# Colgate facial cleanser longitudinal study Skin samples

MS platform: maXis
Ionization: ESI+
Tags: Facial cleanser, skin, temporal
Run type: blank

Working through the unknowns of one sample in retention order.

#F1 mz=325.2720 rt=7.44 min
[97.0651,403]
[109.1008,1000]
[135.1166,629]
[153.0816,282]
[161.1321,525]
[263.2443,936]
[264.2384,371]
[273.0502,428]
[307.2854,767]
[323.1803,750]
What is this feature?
Low-mass fragments fit 135.1166 C10H15+, 109.1008 C8H13+.

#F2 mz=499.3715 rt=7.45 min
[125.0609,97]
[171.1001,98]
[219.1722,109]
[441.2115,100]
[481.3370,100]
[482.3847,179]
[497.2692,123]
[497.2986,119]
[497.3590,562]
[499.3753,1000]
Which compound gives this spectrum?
Best ion formula, uncertain: C30H52NaO4+. A better scan would help confirm this.

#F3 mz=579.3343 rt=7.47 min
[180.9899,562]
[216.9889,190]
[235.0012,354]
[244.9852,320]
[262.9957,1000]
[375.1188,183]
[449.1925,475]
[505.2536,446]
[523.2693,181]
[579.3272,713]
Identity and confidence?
Best ion formula, uncertain: C28H52O10P+. Confidence 0.67.
Peaks:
  579.3272: C28H52O10P+ precursor
  523.2693: C24H44O10P+
  505.2536: C24H42O9P+
  449.1925: C20H34O9P+
  244.9852: C8H6O7P+
  216.9889: C7H6O6P+
  180.9899: C4H6O6P+

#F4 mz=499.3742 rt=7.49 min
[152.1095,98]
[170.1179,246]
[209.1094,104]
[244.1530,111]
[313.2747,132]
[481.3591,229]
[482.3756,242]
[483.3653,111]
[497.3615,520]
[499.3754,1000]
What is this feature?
Best ion formula, uncertain: C32H51O4+. A better scan would help confirm this.

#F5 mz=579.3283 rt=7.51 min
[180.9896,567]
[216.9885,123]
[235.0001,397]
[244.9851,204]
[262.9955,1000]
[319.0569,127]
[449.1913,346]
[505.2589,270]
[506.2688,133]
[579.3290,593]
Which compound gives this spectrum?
C28H52O10P+; most likely C28H51O10P as [M+H]+. No structure assigned. Confidence 0.82.
Peaks:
  579.3290: C28H52O10P+ precursor
  505.2589: C24H42O9P+
  449.1913: C20H34O9P+
  244.9851: C8H6O7P+
  235.0001: C7H8O7P+
  216.9885: C7H6O6P+
  180.9896: C4H6O6P+
Possible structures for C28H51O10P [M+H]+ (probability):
  CCCCOC(=O)CC(C(=O)OCCCC)P(=O)(OCCCC)C(CC(=O)OCCCC)C(=O)OCCCC (in silico) 18%
  none of these 82%

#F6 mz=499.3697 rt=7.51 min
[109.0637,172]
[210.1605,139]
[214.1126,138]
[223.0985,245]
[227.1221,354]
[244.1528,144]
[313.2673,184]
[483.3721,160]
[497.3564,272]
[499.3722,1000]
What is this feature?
No annotation.

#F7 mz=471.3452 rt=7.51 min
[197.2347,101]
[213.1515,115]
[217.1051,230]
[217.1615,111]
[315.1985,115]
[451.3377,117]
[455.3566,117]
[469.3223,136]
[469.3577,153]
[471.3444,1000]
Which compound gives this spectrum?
Best ion formula, uncertain: C30H47O4+. A better scan would help confirm this.

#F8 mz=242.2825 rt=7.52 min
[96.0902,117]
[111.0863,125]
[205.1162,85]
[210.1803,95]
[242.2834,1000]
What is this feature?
Best ion formula, uncertain: C16H36N+. A better scan would help confirm this.

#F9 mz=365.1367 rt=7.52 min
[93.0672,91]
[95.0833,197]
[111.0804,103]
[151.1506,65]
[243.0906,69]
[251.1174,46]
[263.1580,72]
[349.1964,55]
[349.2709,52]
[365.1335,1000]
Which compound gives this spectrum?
Best ion formula, uncertain: C20H22NaO5+. This ion alone may not settle the call.

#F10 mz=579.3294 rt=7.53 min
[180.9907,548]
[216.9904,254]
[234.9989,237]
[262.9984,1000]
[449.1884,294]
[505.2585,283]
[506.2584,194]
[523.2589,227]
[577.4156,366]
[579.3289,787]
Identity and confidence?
Best ion formula, uncertain: C28H52O10P+. A better scan would help confirm this.

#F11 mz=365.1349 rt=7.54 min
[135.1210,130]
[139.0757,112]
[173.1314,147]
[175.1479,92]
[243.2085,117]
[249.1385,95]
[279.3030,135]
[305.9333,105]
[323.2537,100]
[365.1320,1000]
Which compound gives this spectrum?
Best ion formula, uncertain: C20H22NaO5+. This ion alone may not settle the call.

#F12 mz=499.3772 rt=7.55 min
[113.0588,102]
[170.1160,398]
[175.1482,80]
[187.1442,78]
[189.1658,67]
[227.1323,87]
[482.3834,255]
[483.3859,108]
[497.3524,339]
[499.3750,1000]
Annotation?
Best ion formula, uncertain: C32H51O4+. A better scan would help confirm this.

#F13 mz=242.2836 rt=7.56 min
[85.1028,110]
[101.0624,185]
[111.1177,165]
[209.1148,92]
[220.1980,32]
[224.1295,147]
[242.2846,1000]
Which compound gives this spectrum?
The ion is C16H36N+.

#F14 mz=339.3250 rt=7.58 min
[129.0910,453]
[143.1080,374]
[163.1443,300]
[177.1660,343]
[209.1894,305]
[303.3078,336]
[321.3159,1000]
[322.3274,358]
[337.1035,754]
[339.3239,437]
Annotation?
A weak lead: FA 22:1, C22H42O2, [M+H]+.

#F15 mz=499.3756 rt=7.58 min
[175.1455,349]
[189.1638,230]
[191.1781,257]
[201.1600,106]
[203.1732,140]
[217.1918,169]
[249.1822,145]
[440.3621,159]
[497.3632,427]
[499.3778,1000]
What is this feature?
Best ion formula, uncertain: C32H51O4+.

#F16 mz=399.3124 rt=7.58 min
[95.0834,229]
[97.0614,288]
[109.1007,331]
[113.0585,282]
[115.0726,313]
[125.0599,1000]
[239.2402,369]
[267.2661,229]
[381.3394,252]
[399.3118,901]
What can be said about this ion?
Best ion formula, uncertain: C23H43O5+. A better scan would help confirm this. Some main peaks are unassigned, so the spectrum may be mixed.

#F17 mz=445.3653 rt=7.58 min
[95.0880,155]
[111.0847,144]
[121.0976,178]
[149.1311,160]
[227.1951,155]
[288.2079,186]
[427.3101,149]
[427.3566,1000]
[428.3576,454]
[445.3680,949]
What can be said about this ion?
Best ion formula, uncertain: C29H49O3+. Some main peaks are unassigned, so the spectrum may be mixed.

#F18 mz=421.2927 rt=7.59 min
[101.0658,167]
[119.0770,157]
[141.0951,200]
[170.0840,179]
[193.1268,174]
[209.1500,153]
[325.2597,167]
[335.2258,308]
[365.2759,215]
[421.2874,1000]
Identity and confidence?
Unassigned.

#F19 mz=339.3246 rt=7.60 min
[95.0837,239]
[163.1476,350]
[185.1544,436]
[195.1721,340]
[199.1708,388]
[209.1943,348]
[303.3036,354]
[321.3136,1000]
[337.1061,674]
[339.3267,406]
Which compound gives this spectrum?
The ion is C22H43O2+.

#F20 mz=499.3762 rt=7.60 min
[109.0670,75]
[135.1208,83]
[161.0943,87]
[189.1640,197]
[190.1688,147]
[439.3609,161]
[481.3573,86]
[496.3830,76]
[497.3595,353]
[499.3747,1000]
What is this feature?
Best ion formula, uncertain: C32H51O4+.

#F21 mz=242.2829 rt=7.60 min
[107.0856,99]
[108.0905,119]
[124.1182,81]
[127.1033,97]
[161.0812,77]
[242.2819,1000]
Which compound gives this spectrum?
Best ion formula, uncertain: C16H36N+. A better scan would help confirm this.

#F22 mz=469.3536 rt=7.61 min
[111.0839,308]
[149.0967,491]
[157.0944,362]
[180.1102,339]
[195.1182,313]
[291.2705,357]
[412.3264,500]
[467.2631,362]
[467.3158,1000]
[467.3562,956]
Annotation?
Low-mass fragments fit 149.0967 C10H13O+.

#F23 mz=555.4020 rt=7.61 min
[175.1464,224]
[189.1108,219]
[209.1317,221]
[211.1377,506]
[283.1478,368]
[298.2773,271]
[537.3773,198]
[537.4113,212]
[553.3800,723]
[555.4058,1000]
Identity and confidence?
Not annotated.

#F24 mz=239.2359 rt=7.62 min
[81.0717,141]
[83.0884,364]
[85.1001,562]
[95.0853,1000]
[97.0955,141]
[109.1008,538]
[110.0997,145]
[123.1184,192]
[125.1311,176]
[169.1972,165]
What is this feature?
The ion is C16H31O+. A better scan would help confirm this. Confidence 0.98.
Peaks:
  125.1311: C9H17+
  109.1008: C8H13+
  95.0853: C7H11+
  85.1001: C6H13+
Possible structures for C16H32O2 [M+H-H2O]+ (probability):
  Palmitic acid, CCCCCCCCCCCCCCCC(=O)O 14%
  2,6,10-trimethyltridecanoic acid, CCCC(C)CCCC(C)CCCC(C)C(=O)O 3%
  none of these 83%

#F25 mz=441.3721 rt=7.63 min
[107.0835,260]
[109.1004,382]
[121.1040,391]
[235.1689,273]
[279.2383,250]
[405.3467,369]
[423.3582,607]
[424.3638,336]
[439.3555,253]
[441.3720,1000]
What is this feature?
The ion is C30H49O2+.

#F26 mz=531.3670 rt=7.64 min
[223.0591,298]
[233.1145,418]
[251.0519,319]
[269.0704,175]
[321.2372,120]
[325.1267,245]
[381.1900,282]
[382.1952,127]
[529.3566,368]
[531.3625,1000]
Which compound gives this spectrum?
Best ion formula, uncertain: C32H51O6+.

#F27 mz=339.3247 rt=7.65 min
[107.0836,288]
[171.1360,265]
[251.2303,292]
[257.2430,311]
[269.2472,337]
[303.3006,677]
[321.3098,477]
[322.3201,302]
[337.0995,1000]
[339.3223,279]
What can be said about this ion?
Best ion formula, uncertain: C22H43O2+. Some main peaks are unassigned, so the spectrum may be mixed.

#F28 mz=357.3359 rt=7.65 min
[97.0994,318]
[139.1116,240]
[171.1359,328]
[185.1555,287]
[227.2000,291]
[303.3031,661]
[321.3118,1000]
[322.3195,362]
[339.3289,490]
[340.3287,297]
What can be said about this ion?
The ion is C22H45O3+. A better scan would help confirm this. Some main peaks are unassigned, so the spectrum may be mixed.

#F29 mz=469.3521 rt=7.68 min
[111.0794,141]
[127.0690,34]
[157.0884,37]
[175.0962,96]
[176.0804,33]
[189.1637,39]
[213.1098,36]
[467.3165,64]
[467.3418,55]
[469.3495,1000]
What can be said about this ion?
Unassigned.

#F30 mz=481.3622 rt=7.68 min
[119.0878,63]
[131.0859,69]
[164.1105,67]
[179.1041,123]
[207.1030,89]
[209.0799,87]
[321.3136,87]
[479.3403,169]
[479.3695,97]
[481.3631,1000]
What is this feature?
Low-mass fragments fit 131.0859 C10H11+.
